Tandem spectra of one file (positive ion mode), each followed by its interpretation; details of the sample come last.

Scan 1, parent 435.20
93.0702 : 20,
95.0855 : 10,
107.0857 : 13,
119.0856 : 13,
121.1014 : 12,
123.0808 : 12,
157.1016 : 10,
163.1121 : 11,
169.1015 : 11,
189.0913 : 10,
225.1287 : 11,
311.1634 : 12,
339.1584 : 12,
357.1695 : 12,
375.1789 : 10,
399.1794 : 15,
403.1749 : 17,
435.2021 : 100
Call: Small ions: 169.1015 C13H13+, 163.1121 C11H15O+, 157.1016 C12H13+, 123.0808 C8H11O+, 121.1014 C9H13+, 119.0856 C9H11+, 107.0857 C8H11+, 95.0855 C7H11+, 93.0702 C7H9+. RT 8.4 min.

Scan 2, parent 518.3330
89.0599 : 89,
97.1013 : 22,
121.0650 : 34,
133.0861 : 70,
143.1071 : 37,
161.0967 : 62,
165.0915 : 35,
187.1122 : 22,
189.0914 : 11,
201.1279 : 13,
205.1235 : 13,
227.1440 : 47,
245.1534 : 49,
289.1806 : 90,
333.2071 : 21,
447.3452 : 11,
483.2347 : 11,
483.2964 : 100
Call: Small ions: 165.0915 C10H13O2+, 143.1071 C8H15O2+, 133.0861 C6H13O3+, 121.0650 C8H9O+, 97.1013 C7H13+, 89.0599 C4H9O2+. RT 8.2 min.

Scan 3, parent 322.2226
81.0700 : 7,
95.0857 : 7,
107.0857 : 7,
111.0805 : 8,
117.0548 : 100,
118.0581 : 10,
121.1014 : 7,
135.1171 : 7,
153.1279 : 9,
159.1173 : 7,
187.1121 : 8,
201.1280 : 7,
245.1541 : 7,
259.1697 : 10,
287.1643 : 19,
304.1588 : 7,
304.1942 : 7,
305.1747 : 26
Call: Small ions: 121.1014 C9H13+, 117.0548 C5H9O3+, 111.0805 C7H11O+, 107.0857 C8H11+, 95.0857 C7H11+, 81.0700 C6H9+. RT 8.2 min.

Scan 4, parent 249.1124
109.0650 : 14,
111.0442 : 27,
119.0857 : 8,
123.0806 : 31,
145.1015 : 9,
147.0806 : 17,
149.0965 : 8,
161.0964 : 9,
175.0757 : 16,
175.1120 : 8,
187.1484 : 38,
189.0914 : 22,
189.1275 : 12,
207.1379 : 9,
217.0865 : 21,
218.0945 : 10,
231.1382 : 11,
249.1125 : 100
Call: Small ions: 149.0965 C10H13O+, 145.1015 C11H13+, 123.0806 C8H11O+, 119.0857 C9H11+, 111.0442 C6H7O2+, 109.0650 C7H9O+. RT 8.3 min.

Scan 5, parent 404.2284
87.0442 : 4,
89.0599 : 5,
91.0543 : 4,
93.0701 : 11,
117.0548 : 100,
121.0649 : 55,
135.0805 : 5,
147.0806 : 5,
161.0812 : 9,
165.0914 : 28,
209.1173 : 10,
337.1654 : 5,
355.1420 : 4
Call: Small ions: 165.0914 C10H13O2+, 161.0812 C7H13O4+, 121.0649 C8H9O+, 117.0548 C5H9O3+, 93.0701 C7H9+, 89.0599 C4H9O2+. RT 7.9 min.

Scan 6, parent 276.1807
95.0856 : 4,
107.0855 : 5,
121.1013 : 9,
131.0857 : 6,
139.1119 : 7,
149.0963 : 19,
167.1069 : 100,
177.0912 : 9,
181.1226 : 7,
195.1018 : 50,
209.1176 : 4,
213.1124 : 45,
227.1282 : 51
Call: Small ions: 139.1119 C9H15O+. RT 8.2 min.

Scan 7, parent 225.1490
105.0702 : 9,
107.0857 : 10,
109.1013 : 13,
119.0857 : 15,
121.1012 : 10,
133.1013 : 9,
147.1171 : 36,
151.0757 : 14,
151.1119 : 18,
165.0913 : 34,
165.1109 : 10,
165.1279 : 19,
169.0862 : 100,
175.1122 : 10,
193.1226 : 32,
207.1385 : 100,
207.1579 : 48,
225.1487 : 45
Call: Small ions: 165.1279 C11H17O+, 165.0913 C10H13O2+, 151.1119 C10H15O+, 151.0757 C9H11O2+, 147.1171 C11H15+, 133.1013 C10H13+, 121.1012 C9H13+, 119.0857 C9H11+, 109.1013 C8H13+, 107.0857 C8H11+, 105.0702 C8H9+. RT 8.2 min.

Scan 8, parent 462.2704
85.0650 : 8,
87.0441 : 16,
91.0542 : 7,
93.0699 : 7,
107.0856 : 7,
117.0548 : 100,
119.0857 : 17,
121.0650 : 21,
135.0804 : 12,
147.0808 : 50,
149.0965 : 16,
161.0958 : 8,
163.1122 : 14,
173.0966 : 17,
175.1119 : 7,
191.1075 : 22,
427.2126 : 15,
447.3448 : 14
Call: Small ions: 163.1122 C11H15O+, 149.0965 C10H13O+, 135.0804 C9H11O+, 121.0650 C8H9O+, 119.0857 C9H11+, 117.0548 C5H9O3+, 107.0856 C8H11+, 93.0699 C7H9+, 91.0542 C7H7+, 87.0441 C4H7O2+, 85.0650 C5H9O+. RT 8.1 min.

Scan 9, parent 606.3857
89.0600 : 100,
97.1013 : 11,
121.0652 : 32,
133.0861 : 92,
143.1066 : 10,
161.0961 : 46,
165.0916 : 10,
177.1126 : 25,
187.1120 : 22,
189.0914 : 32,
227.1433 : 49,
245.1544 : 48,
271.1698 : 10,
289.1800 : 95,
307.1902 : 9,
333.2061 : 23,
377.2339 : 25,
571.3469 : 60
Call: Small ions: 165.0916 C10H13O2+, 161.0961 C11H13O+, 143.1066 C8H15O2+, 133.0861 C6H13O3+, 121.0652 C8H9O+, 97.1013 C7H13+, 89.0600 C4H9O2+. RT 8.3 min.

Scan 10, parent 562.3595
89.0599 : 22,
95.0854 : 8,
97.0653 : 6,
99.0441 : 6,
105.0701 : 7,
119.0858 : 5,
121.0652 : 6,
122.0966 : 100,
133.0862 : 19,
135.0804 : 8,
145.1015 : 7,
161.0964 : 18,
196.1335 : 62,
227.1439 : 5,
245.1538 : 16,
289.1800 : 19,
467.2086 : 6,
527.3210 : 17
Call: Small ions: 145.1015 C11H13+, 135.0804 C9H11O+, 133.0862 C6H13O3+, 122.0966 C8H12N+, 121.0652 C8H9O+, 119.0858 C9H11+, 105.0701 C8H9+, 99.0441 C5H7O2+, 97.0653 C6H9O+, 95.0854 C7H11+, 89.0599 C4H9O2+. RT 8.3 min.

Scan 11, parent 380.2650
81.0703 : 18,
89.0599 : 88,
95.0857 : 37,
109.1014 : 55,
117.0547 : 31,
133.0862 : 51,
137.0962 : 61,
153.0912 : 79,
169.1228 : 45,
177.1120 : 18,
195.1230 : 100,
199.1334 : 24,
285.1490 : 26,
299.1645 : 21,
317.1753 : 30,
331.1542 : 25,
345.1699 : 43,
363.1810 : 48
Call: Small ions: 169.1228 C10H17O2+, 137.0962 C9H13O+, 133.0862 C6H13O3+, 117.0547 C5H9O3+, 109.1014 C8H13+, 95.0857 C7H11+, 89.0599 C4H9O2+, 81.0703 C6H9+. RT 8.0 min.

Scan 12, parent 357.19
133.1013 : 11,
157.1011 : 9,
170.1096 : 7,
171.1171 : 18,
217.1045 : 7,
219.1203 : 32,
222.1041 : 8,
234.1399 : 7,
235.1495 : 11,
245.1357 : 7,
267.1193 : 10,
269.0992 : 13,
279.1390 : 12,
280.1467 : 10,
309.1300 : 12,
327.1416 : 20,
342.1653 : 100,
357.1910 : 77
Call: Small ions: 171.1171 C13H15+, 157.1011 C12H13+, 133.1013 C10H13+. RT 7.7 min.

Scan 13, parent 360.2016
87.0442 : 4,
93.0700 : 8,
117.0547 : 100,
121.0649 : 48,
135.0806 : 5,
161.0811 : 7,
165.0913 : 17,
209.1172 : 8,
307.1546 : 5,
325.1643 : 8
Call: Small ions: 161.0811 C7H13O4+, 121.0649 C8H9O+, 117.0547 C5H9O3+, 93.0700 C7H9+. RT 7.8 min.

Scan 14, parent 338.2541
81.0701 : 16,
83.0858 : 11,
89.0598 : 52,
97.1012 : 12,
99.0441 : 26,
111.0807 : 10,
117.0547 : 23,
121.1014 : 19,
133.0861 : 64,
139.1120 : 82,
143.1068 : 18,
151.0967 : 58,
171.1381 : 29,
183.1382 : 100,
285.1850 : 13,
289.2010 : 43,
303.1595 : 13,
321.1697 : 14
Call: Small ions: 151.0967 C6H15O4+, 133.0861 C6H13O3+, 121.1014 C9H13+, 117.0547 C5H9O3+, 111.0807 C7H11O+, 99.0441 C5H7O2+, 97.1012 C7H13+, 89.0598 C4H9O2+, 83.0858 C6H11+, 81.0701 C6H9+. RT 8.2 min.

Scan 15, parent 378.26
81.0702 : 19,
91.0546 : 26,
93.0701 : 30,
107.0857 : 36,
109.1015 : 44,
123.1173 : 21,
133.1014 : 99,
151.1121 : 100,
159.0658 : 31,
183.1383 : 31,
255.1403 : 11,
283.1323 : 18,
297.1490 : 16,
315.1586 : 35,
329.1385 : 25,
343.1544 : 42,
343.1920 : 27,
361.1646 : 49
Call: Small ions: 159.0658 C7H11O4+, 151.1121 C10H15O+, 133.1014 C10H13+, 123.1173 C9H15+, 109.1015 C8H13+, 107.0857 C8H11+, 93.0701 C7H9+, 91.0546 C7H7+, 81.0702 C6H9+. RT 7.8 min.

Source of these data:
Source given for the study: environmental samples
Instrument: Q Exactive
Setting: coral reef, Moorea
Extract: solid-phase extraction (PPL)
Material: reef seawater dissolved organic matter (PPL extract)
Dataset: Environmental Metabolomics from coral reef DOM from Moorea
